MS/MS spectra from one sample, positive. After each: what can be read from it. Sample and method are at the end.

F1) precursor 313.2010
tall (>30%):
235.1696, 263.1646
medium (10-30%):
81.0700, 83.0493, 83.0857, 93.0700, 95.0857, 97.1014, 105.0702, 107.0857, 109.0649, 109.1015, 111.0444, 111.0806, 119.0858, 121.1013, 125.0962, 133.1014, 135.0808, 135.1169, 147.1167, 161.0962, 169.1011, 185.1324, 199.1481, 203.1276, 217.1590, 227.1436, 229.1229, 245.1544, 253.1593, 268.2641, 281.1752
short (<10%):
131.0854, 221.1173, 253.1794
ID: C17H29O5+; most likely C17H28O5 as [M+H]+. No structure assigned. (p = 0.85). tR 8.9 min.
Fragment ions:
m/z 281.1752 C16H25O4+ loss of CH4O
m/z 263.1646 C16H23O3+ loss of CH6O2
m/z 253.1794 C15H25O3+ loss of C2H4O2
m/z 245.1544 C16H21O2+ loss of CH8O3
m/z 235.1696 C15H23O2+ loss of C2H6O3
m/z 229.1229 C15H17O2+ loss of C2H12O3
m/z 227.1436 C16H19O+ loss of CH10O4
m/z 217.1590 C15H21O+ loss of C2H8O4
m/z 203.1276 C10H19O4+
m/z 199.1481 C15H19+
m/z 185.1324 C14H17+
m/z 169.1011 C13H13+
m/z 161.0962 C11H13O+
m/z 147.1167 C11H15+
m/z 135.1169 C10H15+
m/z 135.0808 C9H11O+
m/z 133.1014 C10H13+
m/z 131.0854 C10H11+
m/z 125.0962 C8H13O+
m/z 121.1013 C9H13+
m/z 119.0858 C9H11+
m/z 111.0806 C7H11O+
m/z 111.0444 C6H7O2+
m/z 109.1015 C8H13+
m/z 109.0649 C7H9O+
m/z 107.0857 C8H11+
m/z 105.0702 C8H9+
m/z 97.1014 C7H13+
m/z 95.0857 C7H11+
m/z 93.0700 C7H9+
m/z 83.0857 C6H11+
m/z 83.0493 C5H7O+
m/z 81.0700 C6H9+

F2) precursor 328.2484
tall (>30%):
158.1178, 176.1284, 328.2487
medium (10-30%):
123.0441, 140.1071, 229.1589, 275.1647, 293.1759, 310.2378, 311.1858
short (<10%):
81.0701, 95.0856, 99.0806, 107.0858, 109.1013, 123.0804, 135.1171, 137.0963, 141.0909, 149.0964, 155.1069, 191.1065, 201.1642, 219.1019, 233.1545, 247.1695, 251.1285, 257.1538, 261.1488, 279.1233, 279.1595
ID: Likely CC(C)CC1NC(=O)CCCCCCCC(C)OC(=O)CC1O or a close isomer (C18H33NO4, [M+H]+). (p = 0.75). tR 8.6 min.
Fragment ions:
m/z 328.2487 C18H34NO4+ precursor
m/z 310.2378 C18H32NO3+ loss of H2O
m/z 247.1695 C16H23O2+ loss of C2H11NO2
m/z 233.1545 C15H21O2+ loss of C3H13NO2
m/z 229.1589 C16H21O+ loss of C2H13NO3
m/z 201.1642 C15H21+
m/z 176.1284 C8H18NO3+
m/z 158.1178 C8H16NO2+
m/z 155.1069 C9H15O2+
m/z 149.0964 C10H13O+
m/z 141.0909 C8H13O2+
m/z 140.1071 C8H14NO+
m/z 137.0963 C9H13O+
m/z 135.1171 C10H15+
m/z 123.0804 C8H11O+
m/z 123.0441 C7H7O2+
m/z 109.1013 C8H13+
m/z 107.0858 C8H11+
m/z 99.0806 C6H11O+
m/z 95.0856 C7H11+
m/z 81.0701 C6H9+

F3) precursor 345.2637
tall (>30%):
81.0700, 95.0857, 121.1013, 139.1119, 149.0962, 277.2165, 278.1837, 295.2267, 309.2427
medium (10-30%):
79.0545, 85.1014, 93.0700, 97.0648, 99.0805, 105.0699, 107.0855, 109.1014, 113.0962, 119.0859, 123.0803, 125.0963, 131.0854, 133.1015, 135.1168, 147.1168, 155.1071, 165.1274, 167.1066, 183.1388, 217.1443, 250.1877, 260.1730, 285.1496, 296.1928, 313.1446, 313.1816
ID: Tentatively the lipid FA 18:1;O3 methyl ester (C19H36O5, [M+H]+). (p = 0.52). tR 9.0 min.
Fragment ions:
m/z 309.2427 C19H33O3+ loss of 2 H2O
m/z 295.2267 C18H31O3+ loss of CH6O2
m/z 277.2165 C18H29O2+ loss of CH8O3
m/z 217.1443 C11H21O4+
m/z 183.1388 C11H19O2+
m/z 167.1066 C10H15O2+
m/z 165.1274 C11H17O+
m/z 155.1071 C9H15O2+
m/z 149.0962 C10H13O+
m/z 147.1168 C11H15+
m/z 139.1119 C9H15O+
m/z 135.1168 C10H15+
m/z 133.1015 C10H13+
m/z 131.0854 C10H11+
m/z 125.0963 C8H13O+
m/z 123.0803 C8H11O+
m/z 121.1013 C9H13+
m/z 119.0859 C9H11+
m/z 113.0962 C7H13O+
m/z 109.1014 C8H13+
m/z 107.0855 C8H11+
m/z 105.0699 C8H9+
m/z 99.0805 C6H11O+
m/z 97.0648 C6H9O+
m/z 95.0857 C7H11+
m/z 93.0700 C7H9+
m/z 85.1014 C6H13+
m/z 81.0700 C6H9+
m/z 79.0545 C6H7+

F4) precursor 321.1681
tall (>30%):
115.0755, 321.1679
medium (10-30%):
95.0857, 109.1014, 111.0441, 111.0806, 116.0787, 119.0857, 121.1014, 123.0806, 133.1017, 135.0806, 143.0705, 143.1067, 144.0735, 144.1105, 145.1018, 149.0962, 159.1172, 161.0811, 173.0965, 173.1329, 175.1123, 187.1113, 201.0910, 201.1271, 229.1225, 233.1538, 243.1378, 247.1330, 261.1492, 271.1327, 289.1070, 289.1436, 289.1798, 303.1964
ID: Tentative composition C16H26NaO5+. Another ion of the same compound would help confirm this. (p = 0.59). tR 9.0 min.
Fragment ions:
m/z 321.1679 C16H26NaO5+ precursor
m/z 261.1492 C16H21O3+ loss of H5NaO2
m/z 247.1330 C15H19O3+ loss of CH7NaO2
m/z 243.1378 C16H19O2+ loss of H7NaO3
m/z 233.1538 C15H21O2+ loss of CH5NaO3
m/z 229.1225 C15H17O2+ loss of CH9NaO3
m/z 201.1271 C14H17O+
m/z 201.0910 C13H13O2+
m/z 187.1113 C13H15O+
m/z 175.1123 C12H15O+
m/z 173.1329 C13H17+
m/z 173.0965 C12H13O+
m/z 161.0811 C7H13O4+
m/z 159.1172 C12H15+
m/z 149.0962 C10H13O+
m/z 145.1018 C11H13+
m/z 143.1067 C8H15O2+
m/z 143.0705 C7H11O3+
m/z 135.0806 C9H11O+
m/z 133.1017 C10H13+
m/z 123.0806 C8H11O+
m/z 121.1014 C9H13+
m/z 119.0857 C9H11+
m/z 115.0755 C6H11O2+
m/z 111.0806 C7H11O+
m/z 111.0441 C6H7O2+
m/z 109.1014 C8H13+
m/z 95.0857 C7H11+

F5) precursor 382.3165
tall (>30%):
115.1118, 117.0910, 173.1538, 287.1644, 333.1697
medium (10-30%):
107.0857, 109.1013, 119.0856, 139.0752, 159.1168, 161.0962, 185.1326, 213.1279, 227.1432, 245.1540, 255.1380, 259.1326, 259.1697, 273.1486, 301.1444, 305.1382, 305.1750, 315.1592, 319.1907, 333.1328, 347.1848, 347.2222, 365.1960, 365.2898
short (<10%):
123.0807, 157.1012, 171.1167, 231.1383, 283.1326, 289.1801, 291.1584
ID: C19H44NO6+; most likely C19H40O6 as [M+NH4]+. No structure assigned. Much of the strong signal is not assigned to this ion. tR 9.1 min.

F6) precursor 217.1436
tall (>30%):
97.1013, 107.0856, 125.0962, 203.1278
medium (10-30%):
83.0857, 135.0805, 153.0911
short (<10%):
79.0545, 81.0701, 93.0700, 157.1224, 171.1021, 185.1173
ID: Likely Dimethyl azelate, COC(=O)CCCCCCCC(=O)OC (C11H20O4, [M+H]+). Likely class: Fatty Acyls. (p = 0.71). tR 8.7 min.
Structure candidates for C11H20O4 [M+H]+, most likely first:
Dimethyl azelate, COC(=O)CCCCCCCC(=O)OC: 0.71
10-Methoxy-10-oxodecanoic acid, COC(=O)CCCCCCCCC(=O)O: 0.04
not listed: 0.25
Fragment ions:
m/z 203.1278 C10H19O4+ loss of CH2
m/z 185.1173 C10H17O3+ loss of CH4O
m/z 171.1021 C9H15O3+ loss of C2H6O
m/z 157.1224 C9H17O2+ from *CCCCCCCC(=O)OC
m/z 153.0911 C9H13O2+ loss of C2H8O2
m/z 135.0805 C9H11O+ loss of C2H10O3
m/z 125.0962 C8H13O+ loss of C3H8O3
m/z 107.0856 C8H11+
m/z 97.1013 C7H13+
m/z 93.0700 C7H9+
m/z 83.0857 C6H11+
m/z 81.0701 C6H9+
m/z 79.0545 C6H7+

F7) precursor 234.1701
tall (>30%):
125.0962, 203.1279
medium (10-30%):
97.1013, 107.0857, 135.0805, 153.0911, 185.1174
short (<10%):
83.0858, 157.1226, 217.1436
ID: [M+NH4]+ of C11H20O4; best candidate, uncertain: Dimethyl azelate, COC(=O)CCCCCCCC(=O)OC. (p = 0.52). tR 8.7 min.
Structure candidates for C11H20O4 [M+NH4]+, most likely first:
Dimethyl azelate, COC(=O)CCCCCCCC(=O)OC: 0.52
10-Methoxy-10-oxodecanoic acid, COC(=O)CCCCCCCCC(=O)O: 0.06
not listed: 0.42
Fragment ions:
m/z 217.1436 C11H21O4+ loss of NH3
m/z 203.1279 C10H19O4+ loss of CH5N
m/z 185.1174 C10H17O3+ loss of CH7NO
m/z 157.1226 C9H17O2+ loss of C2H7NO2
m/z 153.0911 C9H13O2+ loss of C2H11NO2
m/z 135.0805 C9H11O+ loss of C2H13NO3
m/z 125.0962 C8H13O+
m/z 107.0857 C8H11+
m/z 97.1013 C7H13+
m/z 83.0858 C6H11+

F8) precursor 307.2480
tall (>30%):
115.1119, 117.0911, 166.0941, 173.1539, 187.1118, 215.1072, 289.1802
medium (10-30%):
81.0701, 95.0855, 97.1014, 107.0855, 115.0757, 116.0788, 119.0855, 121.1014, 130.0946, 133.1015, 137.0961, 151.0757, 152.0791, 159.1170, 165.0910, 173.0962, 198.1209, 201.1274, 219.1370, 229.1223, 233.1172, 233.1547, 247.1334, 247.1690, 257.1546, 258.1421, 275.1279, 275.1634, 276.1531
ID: C16H35O5+; most likely C16H34O5 as [M+H]+. No structure assigned. tR 8.5 min.

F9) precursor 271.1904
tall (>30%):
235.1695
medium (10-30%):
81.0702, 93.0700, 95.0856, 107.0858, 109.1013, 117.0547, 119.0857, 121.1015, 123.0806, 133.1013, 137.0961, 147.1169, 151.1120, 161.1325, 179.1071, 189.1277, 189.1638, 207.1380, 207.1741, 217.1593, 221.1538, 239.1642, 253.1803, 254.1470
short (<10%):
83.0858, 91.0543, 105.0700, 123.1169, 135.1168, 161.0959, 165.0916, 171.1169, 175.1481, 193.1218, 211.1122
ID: Tentatively the lipid FA 15:2;O2 (C15H26O4, [M+H]+). (p = 0.65). tR 8.5 min.
Fragment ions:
m/z 253.1803 C15H25O3+ loss of H2O
m/z 239.1642 C14H23O3+ loss of CH4O
m/z 235.1695 C15H23O2+ loss of 2 H2O
m/z 221.1538 C14H21O2+ loss of CH6O2
m/z 217.1593 C15H21O+ loss of 3 H2O
m/z 207.1741 C14H23O+ loss of CH2O2 + H2O
m/z 207.1380 C13H19O2+ loss of C2H8O2
m/z 193.1218 C12H17O2+ loss of C3H10O2
m/z 189.1638 C14H21+ loss of CH6O4
m/z 189.1277 C13H17O+ loss of C2H10O3
m/z 175.1481 C13H19+ loss of C2H8O4
m/z 171.1169 C13H15+
m/z 161.1325 C12H17+
m/z 151.1120 C10H15O+
m/z 147.1169 C11H15+
m/z 137.0961 C9H13O+
m/z 135.1168 C10H15+
m/z 133.1013 C10H13+
m/z 123.1169 C9H15+
m/z 123.0806 C8H11O+
m/z 121.1015 C9H13+
m/z 119.0857 C9H11+
m/z 117.0547 C5H9O3+
m/z 109.1013 C8H13+
m/z 107.0858 C8H11+
m/z 105.0700 C8H9+
m/z 95.0856 C7H11+
m/z 93.0700 C7H9+
m/z 91.0543 C7H7+
m/z 83.0858 C6H11+
m/z 81.0702 C6H9+

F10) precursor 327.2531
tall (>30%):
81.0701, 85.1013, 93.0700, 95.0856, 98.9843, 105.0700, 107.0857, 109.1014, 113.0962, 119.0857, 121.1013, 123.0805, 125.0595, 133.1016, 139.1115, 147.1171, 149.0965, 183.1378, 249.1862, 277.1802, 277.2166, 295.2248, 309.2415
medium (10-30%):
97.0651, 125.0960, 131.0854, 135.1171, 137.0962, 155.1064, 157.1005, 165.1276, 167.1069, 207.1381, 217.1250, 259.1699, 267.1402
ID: C19H35O4+; most likely C19H34O4 as [M+H]+. No structure assigned. (p = 0.70). tR 9.0 min.
Fragment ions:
m/z 277.2166 C18H29O2+ loss of CH6O2
m/z 183.1378 C11H19O2+
m/z 167.1069 C10H15O2+
m/z 165.1276 C11H17O+
m/z 157.1005 C12H13+
m/z 155.1064 C9H15O2+
m/z 149.0965 C10H13O+
m/z 147.1171 C11H15+
m/z 139.1115 C9H15O+
m/z 137.0962 C9H13O+
m/z 135.1171 C10H15+
m/z 133.1016 C10H13+
m/z 131.0854 C10H11+
m/z 125.0960 C8H13O+
m/z 125.0595 C7H9O2+
m/z 123.0805 C8H11O+
m/z 121.1013 C9H13+
m/z 119.0857 C9H11+
m/z 113.0962 C7H13O+
m/z 109.1014 C8H13+
m/z 107.0857 C8H11+
m/z 105.0700 C8H9+
m/z 97.0651 C6H9O+
m/z 95.0856 C7H11+
m/z 93.0700 C7H9+
m/z 85.1013 C6H13+
m/z 81.0701 C6H9+

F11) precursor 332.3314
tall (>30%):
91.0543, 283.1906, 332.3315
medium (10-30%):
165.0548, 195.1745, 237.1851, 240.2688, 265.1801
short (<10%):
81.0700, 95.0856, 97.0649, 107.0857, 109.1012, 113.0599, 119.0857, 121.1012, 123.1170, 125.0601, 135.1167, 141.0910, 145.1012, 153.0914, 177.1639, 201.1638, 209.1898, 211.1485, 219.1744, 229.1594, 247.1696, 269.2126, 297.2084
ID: Ion formula C23H42N+; adduct and structure open. tR 9.2 min.

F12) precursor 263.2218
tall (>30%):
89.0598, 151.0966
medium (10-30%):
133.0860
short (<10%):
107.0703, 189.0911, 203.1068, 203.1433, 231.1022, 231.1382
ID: [M+H]+ of C14H30O4; a weak lead is 2-[2-(2-octoxyethoxy)ethoxy]ethanol, CCCCCCCCOCCOCCOCCO or something close to it. (p = 0.51). tR 8.9 min.
Structure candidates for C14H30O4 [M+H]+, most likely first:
2-[2-(2-octoxyethoxy)ethoxy]ethanol, CCCCCCCCOCCOCCOCCO: 0.20
not listed: 0.80
Fragment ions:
m/z 151.0966 C6H15O4+
m/z 107.0703 C4H11O3+

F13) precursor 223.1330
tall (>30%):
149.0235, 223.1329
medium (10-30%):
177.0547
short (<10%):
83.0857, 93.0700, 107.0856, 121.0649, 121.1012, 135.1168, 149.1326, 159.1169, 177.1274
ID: C13H19O3+; most likely C13H18O3 as [M+H]+. No structure assigned. Much of the strong signal is not assigned to this ion. tR 8.6 min.

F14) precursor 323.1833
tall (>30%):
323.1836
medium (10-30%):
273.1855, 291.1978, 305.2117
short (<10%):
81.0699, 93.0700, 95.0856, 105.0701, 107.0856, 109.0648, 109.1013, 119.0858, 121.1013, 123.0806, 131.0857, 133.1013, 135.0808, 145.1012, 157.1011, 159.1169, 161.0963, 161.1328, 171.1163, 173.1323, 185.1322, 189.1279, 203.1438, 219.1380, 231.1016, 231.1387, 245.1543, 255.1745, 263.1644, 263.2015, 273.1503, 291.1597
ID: Tentative composition C16H28NaO5+. (p = 0.68). tR 9.1 min.
Fragment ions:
m/z 323.1836 C16H28NaO5+ precursor
m/z 263.1644 C16H23O3+ loss of H5NaO2
m/z 245.1543 C16H21O2+ loss of H7NaO3
m/z 231.1387 C15H19O2+ loss of CH9NaO3
m/z 219.1380 C14H19O2+
m/z 203.1438 C14H19O+
m/z 189.1279 C13H17O+
m/z 185.1322 C14H17+
m/z 173.1323 C13H17+
m/z 171.1163 C13H15+
m/z 161.1328 C12H17+
m/z 161.0963 C11H13O+
m/z 159.1169 C12H15+
m/z 157.1011 C12H13+
m/z 145.1012 C11H13+
m/z 135.0808 C9H11O+
m/z 133.1013 C10H13+
m/z 131.0857 C10H11+
m/z 123.0806 C8H11O+
m/z 121.1013 C9H13+
m/z 119.0858 C9H11+
m/z 109.1013 C8H13+
m/z 109.0648 C7H9O+
m/z 107.0856 C8H11+
m/z 105.0701 C8H9+
m/z 95.0856 C7H11+
m/z 93.0700 C7H9+
m/z 81.0699 C6H9+

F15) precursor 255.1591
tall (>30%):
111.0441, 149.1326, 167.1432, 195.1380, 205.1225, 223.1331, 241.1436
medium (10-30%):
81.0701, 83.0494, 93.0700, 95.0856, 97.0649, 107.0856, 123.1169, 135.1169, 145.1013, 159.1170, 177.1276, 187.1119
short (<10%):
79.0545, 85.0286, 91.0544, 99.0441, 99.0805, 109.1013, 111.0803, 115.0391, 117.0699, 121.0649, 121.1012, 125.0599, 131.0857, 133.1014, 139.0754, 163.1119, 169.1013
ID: C14H23O4+; most likely C14H22O4 as [M+H]+. No structure assigned. (p = 0.81). tR 9.1 min.
Fragment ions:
m/z 241.1436 C13H21O4+ loss of CH2
m/z 223.1331 C13H19O3+ loss of CH4O
m/z 205.1225 C13H17O2+ loss of CH6O2
m/z 195.1380 C12H19O2+ loss of C2H4O2
m/z 187.1119 C13H15O+ loss of CH8O3
m/z 177.1276 C12H17O+ loss of C2H6O3
m/z 169.1013 C13H13+ loss of CH10O4
m/z 167.1432 C11H19O+ loss of C3H4O3
m/z 163.1119 C11H15O+ loss of C3H8O3
m/z 159.1170 C12H15+ loss of C2H8O4
m/z 149.1326 C11H17+
m/z 145.1013 C11H13+
m/z 139.0754 C8H11O2+
m/z 135.1169 C10H15+
m/z 133.1014 C10H13+
m/z 131.0857 C10H11+
m/z 125.0599 C7H9O2+
m/z 123.1169 C9H15+
m/z 121.1012 C9H13+
m/z 121.0649 C8H9O+
m/z 117.0699 C9H9+
m/z 115.0391 C5H7O3+
m/z 111.0803 C7H11O+
m/z 111.0441 C6H7O2+
m/z 109.1013 C8H13+
m/z 107.0856 C8H11+
m/z 99.0805 C6H11O+
m/z 99.0441 C5H7O2+
m/z 97.0649 C6H9O+
m/z 95.0856 C7H11+
m/z 93.0700 C7H9+
m/z 91.0544 C7H7+
m/z 85.0286 C4H5O2+
m/z 83.0494 C5H7O+
m/z 81.0701 C6H9+
m/z 79.0545 C6H7+

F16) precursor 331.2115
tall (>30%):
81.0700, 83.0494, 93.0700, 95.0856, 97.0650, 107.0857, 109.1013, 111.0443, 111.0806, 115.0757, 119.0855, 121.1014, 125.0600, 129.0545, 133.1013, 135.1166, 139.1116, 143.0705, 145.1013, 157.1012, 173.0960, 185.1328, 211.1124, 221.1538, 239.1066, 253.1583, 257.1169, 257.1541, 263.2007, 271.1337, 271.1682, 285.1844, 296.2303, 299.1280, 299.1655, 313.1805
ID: C17H31O6+; most likely C17H30O6 as [M+H]+. No structure assigned. (p = 0.84). tR 9.1 min.
Fragment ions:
m/z 221.1538 C14H21O2+
m/z 185.1328 C14H17+
m/z 173.0960 C12H13O+
m/z 157.1012 C12H13+
m/z 145.1013 C11H13+
m/z 143.0705 C7H11O3+
m/z 139.1116 C9H15O+
m/z 135.1166 C10H15+
m/z 133.1013 C10H13+
m/z 129.0545 C6H9O3+
m/z 125.0600 C7H9O2+
m/z 121.1014 C9H13+
m/z 119.0855 C9H11+
m/z 115.0757 C6H11O2+
m/z 111.0806 C7H11O+
m/z 111.0443 C6H7O2+
m/z 109.1013 C8H13+
m/z 107.0857 C8H11+
m/z 97.0650 C6H9O+
m/z 95.0856 C7H11+
m/z 93.0700 C7H9+
m/z 83.0494 C5H7O+
m/z 81.0700 C6H9+

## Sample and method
Mass spectrometer: Q Exactive
Study design: Dissolved organic matter samples were analysed by LC-MS/MS as part of an inter-laboratory comparison. Sample types appear to be A, M and mixtures of A with M at different proportions, with triplicate runs.
Preparation in this study: Dissolved organic matter, solid-phase extracted (PPL); LC-MS/MS on Q Exactive, positive mode.
Method: Q Exactive, positive mode, MS2
Material: dissolved organic matter
Data set: DOM Interlab-LCMS Lab1
